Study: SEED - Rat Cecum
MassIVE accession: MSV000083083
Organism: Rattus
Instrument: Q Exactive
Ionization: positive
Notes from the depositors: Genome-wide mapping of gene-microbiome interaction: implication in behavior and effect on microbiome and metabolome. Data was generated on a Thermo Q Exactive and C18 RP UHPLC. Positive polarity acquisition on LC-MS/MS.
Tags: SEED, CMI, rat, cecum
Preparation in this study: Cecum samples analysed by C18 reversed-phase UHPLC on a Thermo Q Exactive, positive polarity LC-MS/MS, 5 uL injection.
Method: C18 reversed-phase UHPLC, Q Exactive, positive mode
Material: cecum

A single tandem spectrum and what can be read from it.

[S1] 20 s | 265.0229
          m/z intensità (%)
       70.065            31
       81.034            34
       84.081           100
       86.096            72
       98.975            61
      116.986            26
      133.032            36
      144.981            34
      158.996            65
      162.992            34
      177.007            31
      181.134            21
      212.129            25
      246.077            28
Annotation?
By mass alone: 84.081 C5H10N+, 81.034 C5H5O+, 70.065 C4H8N+. Possible markers: 84.081 (lysine or pipecolate immonium), 70.065 (proline immonium).
